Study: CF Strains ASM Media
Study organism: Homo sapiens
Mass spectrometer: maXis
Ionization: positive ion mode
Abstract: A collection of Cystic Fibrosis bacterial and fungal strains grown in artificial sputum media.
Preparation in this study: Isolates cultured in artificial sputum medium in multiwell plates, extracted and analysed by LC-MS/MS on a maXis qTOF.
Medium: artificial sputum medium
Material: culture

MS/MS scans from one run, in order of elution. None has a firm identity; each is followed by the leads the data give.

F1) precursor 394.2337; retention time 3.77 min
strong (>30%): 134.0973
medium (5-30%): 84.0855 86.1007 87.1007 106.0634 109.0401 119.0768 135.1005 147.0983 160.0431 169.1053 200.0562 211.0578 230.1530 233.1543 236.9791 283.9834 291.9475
By mass alone: 134.0973 C9H12N+.

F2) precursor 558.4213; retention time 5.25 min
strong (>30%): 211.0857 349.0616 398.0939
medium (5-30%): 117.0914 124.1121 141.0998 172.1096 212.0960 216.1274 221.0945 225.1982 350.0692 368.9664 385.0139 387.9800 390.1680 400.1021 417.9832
By mass alone: 124.1121 C8H14N+.

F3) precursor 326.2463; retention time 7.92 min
strong (>30%): 159.0676 172.0751 [C11H10NO+]
medium (5-30%): 85.0287 97.0999 [C7H13+] 132.0821 [C9H10N+] 158.8733 159.1089 160.0748 [C10H10NO+] 172.1511 173.0814 183.0187 184.0732 185.0825 186.1000 190.0321 199.0984 298.2202 311.2742
C22H32NO+; most likely C22H31NO as [M+H]+. No structure assigned. Confidence 0.80.
Ranked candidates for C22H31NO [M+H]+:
0.10 2-[(E)-tridec-4-enyl]-1H-quinolin-4-one, CCCCCCCCC=CCCCc1cc(=O)c2ccccc2[nH]1
0.90 none of these

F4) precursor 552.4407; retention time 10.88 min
strong (>30%): 270.1848 [C18H24NO+] 313.1807 [C20H25O3+] 550.6278
medium (5-30%): 191.0547 193.8316 239.0710 [C15H11O3+] 253.1401 268.1808 271.1872 288.1949 [C18H26NO2+] 299.2101 311.2957 [C20H39O2+] 314.1840 314.9610 315.1762 354.2589 550.6932 552.4374 [C36H58NO3+ (precursor)]
Ion formula probably C36H58NO3+. Confidence 0.84.
